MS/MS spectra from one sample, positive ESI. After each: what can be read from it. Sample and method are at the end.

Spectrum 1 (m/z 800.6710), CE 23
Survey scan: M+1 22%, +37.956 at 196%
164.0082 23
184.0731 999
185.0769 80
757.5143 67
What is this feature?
Lipid SM 41:2;O2 (C46H91N2O6P, [M+H]+); chains and positions are not fixed. The selected precursor is its M+1 isotope peak. tR 482 s.

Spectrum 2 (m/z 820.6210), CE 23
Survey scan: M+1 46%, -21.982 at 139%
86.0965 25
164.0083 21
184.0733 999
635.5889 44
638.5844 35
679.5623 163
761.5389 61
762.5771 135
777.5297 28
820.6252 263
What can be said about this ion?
Ion C48H87NO7P+, likely [M+H]+ of C48H86NO7P; structure open. Class: Glycerophospholipids. tR 482 s.
Peak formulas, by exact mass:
  184.0733 C5H15NO4P+
  679.5623 C38H80O7P+
  762.5771 C45H81NO6P+ loss of C3H6O
  820.6252 precursor

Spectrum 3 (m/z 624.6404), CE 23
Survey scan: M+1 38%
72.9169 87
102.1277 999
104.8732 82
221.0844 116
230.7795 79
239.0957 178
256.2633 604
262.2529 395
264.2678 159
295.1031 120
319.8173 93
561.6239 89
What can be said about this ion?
Formula candidates: C39H82N3O2+ 0.48. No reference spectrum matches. tR 483 s.

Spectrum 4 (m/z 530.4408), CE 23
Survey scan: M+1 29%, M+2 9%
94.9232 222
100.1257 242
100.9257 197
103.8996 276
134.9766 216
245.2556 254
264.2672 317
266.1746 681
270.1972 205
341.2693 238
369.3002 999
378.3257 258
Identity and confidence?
The ion is C30H60NO6+. This scan alone may not settle the call. tR 483 s.
Peak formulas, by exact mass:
  266.1746 C15H24NO3+
  270.1972 C19H26O+•
  341.2693 C20H37O4+
  369.3002 C22H41O4+

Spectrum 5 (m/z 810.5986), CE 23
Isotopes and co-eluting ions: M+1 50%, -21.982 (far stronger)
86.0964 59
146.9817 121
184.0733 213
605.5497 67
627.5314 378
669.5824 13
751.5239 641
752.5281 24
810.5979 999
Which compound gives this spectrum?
The ion is C44H86NNaO8P+. This scan alone may not settle the call. tR 484 s.
Peak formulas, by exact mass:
  86.0964 C5H12N+
  146.9817 C2H5NaO4P+
  605.5497 C39H73O4+
  627.5314 C39H72NaO4+
  751.5239 C41H77NaO8P+ loss of C3H9N
  810.5979 precursor

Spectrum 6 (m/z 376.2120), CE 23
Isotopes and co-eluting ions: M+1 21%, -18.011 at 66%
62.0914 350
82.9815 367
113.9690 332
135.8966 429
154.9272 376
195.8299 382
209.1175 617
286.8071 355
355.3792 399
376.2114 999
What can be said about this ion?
Tentative composition C21H30NO5+. This ion alone may not settle the call. Some main peaks are unassigned, so the spectrum may be mixed. tR 485 s.

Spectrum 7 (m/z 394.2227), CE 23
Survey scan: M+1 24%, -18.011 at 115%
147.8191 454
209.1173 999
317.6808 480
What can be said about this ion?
Tentative composition C21H32NO6+. tR 486 s.
Peak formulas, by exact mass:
  209.1173 C12H17O3+
Structure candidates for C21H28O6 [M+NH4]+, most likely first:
  Bisphenol A bis(2,3-dihydroxypropyl) ether, CC(C)(c1ccc(OCC(O)CO)cc1)c1ccc(OCC(O)CO)cc1 (0.15)
  other (0.85)

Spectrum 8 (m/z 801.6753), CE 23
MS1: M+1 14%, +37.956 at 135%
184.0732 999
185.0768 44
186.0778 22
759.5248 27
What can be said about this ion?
Probably SM 41:2;O2, C46H91N2O6P, as [M+H]+. The selected precursor is its M+2 isotope peak. tR 486 s.

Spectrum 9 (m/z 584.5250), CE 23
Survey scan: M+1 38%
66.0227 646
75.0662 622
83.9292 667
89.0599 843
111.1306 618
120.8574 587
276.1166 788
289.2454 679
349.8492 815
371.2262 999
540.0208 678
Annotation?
The ion is C35H70NO5+. This scan alone may not settle the call. Some main peaks are unassigned, so the spectrum may be mixed. tR 487 s.

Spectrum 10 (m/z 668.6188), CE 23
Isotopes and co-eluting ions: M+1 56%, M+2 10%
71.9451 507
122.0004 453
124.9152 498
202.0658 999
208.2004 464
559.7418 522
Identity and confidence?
Tentative composition C41H82NO5+. Some main peaks are unassigned, so the spectrum may be mixed. tR 487 s.

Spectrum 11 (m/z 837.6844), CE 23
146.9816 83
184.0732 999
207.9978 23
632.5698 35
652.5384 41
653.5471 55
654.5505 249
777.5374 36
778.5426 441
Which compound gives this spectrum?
Probably SM 44:4;O2, C49H93N2O6P, as [M+H]+. The spectrum may be mixed. tR 487 s.
Peak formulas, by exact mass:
  184.0732 C5H15NO4P+

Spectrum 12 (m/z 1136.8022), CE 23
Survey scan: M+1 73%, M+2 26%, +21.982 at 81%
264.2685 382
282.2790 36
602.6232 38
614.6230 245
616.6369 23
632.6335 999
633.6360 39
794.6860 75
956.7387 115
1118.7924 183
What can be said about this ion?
Ion C60H114NO18+, likely [M+H]+ of C60H113NO18; structure open. Class: Sphingolipids. tR 488 s.
Peak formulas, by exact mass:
  264.2685 C18H34N+
  632.6335 C42H82NO2+
  794.6860 C48H92NO7+
  956.7387 C54H102NO12+
  1118.7924 C60H112NO17+ loss of H2O
Structure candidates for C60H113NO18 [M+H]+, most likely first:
  CCCCCCCCCCCCCC=CC(O)C(COC1OC(CO)C(OC2OC(CO)C(OC3OC(CO)C(O)C(O)C3O)C(O)C2O)C(O)C1O)NC(=O)CCCCCCCCCCCCCCCCCCCCCCC (0.22)
  CCCCCCCCCCCCCC=CC(O)C(COC1OC(CO)C(O)C(OC2OC(CO)C(O)C(O)C2O)C1OC1OC(CO)C(O)C(O)C1O)NC(=O)CCCCCCCCCCCCCCCCCCCCCCC (0.11)
  CCCCCCCCCCCCCC=CC(O)C(COC1OC(COC2OC(CO)C(OC3OC(CO)C(O)C(O)C3O)C(O)C2O)C(O)C(O)C1O)NC(=O)CCCCCCCCCCCCCCCCCCCCCCC (0.09)
  iGb3Cer d18:1/24:0, CCCCCCCCCCCCCC=CC(O)C(COC1OC(CO)C(OC2OC(CO)C(O)C(OC3OC(CO)C(O)C(O)C3O)C2O)C(O)C1O)NC(=O)CCCCCCCCCCCCCCCCCCCCCCC (0.08)
  other (0.50)

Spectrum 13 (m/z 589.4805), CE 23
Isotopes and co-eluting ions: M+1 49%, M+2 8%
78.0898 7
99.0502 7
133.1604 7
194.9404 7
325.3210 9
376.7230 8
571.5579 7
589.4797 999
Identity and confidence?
Tentative composition C35H66NaO5+. This ion alone may not settle the call. tR 488 s.

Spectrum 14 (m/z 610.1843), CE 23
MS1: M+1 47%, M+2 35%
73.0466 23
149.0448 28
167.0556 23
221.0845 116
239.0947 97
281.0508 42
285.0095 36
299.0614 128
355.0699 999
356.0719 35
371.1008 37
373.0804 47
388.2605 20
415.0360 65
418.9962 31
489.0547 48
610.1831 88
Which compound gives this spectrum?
Reads as siloxane background ion. tR 488 s.

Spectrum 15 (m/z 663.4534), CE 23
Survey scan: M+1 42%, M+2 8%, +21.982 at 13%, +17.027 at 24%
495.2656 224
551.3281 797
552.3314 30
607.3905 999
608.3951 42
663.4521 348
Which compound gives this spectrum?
Likely Tris(2,4-di-tert-butylphenyl)phosphate, CC(C)(C)c1ccc(OP(=O)(Oc2ccc(C(C)(C)C)cc2C(C)(C)C)Oc2ccc(C(C)(C)C)cc2C(C)(C)C)c(C(C)(C)C)c1 (C42H63O4P, [M+H]+). Class: Organic phosphoric acids and derivatives. tR 489 s.
Peak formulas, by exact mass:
  495.2656 C30H40O4P+
  551.3281 C34H48O4P+
  607.3905 C38H56O4P+ loss of C4H8
  663.4521 precursor
Structure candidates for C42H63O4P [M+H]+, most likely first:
  Tris(2,4-di-tert-butylphenyl)phosphate, CC(C)(C)c1ccc(OP(=O)(Oc2ccc(C(C)(C)C)cc2C(C)(C)C)Oc2ccc(C(C)(C)C)cc2C(C)(C)C)c(C(C)(C)C)c1 (0.78)
  other (0.22)

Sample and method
Organism or sample type: Homo sapiens
MS platform: Thermo Orbitrap Exploris 240
Time: 48 hours post infection
Strain: HFF-hTERT fibroblasts
Treatment: HCMV infection (TB40/E-GFP)
Material: cultured fibroblast cells
Sample: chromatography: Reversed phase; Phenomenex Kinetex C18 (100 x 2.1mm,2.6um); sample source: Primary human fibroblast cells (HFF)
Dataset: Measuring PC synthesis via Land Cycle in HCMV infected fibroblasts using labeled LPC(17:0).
